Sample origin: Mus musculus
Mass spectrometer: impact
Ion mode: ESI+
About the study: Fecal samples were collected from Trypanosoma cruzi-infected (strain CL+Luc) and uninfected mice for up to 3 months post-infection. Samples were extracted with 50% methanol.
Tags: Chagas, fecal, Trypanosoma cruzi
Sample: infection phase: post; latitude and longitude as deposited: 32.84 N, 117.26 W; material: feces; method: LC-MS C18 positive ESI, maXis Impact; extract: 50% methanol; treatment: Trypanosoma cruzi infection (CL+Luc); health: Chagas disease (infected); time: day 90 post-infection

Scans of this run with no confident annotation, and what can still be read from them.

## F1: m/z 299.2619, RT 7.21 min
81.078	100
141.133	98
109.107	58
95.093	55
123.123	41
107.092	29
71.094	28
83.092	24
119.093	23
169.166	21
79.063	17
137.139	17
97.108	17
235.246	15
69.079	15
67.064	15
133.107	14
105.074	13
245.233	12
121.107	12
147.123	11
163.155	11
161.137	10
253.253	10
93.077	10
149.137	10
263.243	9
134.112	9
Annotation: Losses from the precursor: CH2O2 + H2O to 235.246.

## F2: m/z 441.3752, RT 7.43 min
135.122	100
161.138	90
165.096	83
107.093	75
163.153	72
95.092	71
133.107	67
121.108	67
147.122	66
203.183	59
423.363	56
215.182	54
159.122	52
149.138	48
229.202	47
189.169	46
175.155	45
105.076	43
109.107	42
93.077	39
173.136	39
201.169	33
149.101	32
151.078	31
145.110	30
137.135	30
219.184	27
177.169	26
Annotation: Best ion formula, uncertain: C30H49O2+. Some main peaks are unassigned, so the spectrum may be mixed.

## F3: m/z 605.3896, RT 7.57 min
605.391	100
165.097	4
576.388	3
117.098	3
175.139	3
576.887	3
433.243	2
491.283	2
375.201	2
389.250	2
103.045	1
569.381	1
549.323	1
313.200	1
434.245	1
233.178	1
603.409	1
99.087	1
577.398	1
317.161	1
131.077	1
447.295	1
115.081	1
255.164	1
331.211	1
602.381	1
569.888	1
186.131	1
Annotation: Losses from the precursor: CO to 577.398.

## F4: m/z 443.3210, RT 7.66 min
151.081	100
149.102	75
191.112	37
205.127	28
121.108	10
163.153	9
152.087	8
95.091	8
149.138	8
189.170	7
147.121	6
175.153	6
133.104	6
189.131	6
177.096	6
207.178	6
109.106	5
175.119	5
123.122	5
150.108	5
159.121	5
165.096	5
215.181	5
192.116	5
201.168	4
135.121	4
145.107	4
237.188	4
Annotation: Best ion formula, uncertain: C28H43O4+. This scan alone may not settle the call. Some main peaks are unassigned, so the spectrum may be mixed.

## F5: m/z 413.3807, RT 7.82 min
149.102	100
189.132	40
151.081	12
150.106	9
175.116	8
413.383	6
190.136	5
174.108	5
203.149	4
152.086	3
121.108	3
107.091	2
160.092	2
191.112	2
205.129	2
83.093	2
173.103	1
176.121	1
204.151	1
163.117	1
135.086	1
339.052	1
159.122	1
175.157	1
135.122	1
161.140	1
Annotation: Best ion formula, uncertain: C29H49O+. This scan alone may not settle the call. Some main peaks are unassigned, so the spectrum may be mixed.

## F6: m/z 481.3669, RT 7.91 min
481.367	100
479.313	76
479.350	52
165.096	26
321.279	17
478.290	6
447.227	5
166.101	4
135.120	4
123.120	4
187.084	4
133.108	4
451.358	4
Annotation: Best ion formula, uncertain: C30H50NaO3+. This ion alone may not settle the call.

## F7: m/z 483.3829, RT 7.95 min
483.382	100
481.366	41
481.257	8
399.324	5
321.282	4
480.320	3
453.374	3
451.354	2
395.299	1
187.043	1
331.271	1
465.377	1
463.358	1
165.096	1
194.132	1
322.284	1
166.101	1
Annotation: Best ion formula, uncertain: C30H52NaO3+. This scan alone may not settle the call.

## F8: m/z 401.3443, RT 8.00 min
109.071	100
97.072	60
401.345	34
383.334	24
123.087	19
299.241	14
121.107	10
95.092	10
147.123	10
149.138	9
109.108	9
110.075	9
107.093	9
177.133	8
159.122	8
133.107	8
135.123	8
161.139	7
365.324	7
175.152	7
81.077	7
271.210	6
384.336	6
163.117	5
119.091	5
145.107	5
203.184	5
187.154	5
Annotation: Ion C27H45O2+, likely [M+H]+ of C27H44O2; structure open. Some main peaks are unassigned, so the spectrum may be mixed.

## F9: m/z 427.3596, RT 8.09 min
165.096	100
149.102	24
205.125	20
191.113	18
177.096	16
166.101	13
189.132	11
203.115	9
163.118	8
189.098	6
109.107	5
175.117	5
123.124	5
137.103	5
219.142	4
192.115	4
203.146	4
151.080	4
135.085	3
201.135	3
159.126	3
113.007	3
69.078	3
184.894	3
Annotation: Best ion formula, uncertain: C29H47O2+. This scan alone may not settle the call. Some main peaks are unassigned, so the spectrum may be mixed.

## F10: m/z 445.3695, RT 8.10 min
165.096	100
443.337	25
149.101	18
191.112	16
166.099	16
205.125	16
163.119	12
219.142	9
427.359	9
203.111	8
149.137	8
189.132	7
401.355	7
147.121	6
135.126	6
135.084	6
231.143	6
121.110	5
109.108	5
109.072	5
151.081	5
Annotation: Best ion formula, uncertain: C29H49O3+. This scan alone may not settle the call. Some main peaks are unassigned, so the spectrum may be mixed.

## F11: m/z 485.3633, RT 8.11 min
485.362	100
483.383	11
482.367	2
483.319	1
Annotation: Composition C29H50NaO4+; not identified further. This ion alone may not settle the call.

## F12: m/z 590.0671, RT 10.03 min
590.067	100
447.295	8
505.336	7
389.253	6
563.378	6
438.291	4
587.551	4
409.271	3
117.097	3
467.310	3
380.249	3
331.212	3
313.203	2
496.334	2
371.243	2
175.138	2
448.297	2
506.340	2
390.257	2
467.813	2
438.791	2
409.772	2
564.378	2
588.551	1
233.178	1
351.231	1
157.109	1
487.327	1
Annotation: Reads as inorganic or metal-containing ion. This scan alone may not settle the call.

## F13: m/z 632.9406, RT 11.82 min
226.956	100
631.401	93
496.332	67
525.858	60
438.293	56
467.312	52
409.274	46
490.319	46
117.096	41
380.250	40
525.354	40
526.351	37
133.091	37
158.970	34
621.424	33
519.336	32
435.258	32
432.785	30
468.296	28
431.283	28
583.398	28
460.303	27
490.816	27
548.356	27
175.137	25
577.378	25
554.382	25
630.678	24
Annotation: Reads as inorganic or metal-containing ion. This scan alone may not settle the call.

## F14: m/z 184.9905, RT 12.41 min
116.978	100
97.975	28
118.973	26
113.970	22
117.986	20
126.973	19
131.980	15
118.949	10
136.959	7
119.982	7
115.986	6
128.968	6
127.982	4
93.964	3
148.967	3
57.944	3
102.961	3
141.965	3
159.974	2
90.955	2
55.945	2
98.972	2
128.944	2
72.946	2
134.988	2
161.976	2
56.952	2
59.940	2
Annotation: Reads as inorganic or metal-containing ion.

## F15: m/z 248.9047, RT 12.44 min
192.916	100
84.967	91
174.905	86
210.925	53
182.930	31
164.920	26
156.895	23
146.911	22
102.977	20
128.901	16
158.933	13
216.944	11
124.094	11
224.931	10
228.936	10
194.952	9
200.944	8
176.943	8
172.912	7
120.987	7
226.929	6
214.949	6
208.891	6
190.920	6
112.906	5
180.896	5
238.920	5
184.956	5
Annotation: Reads as inorganic or metal-containing ion.
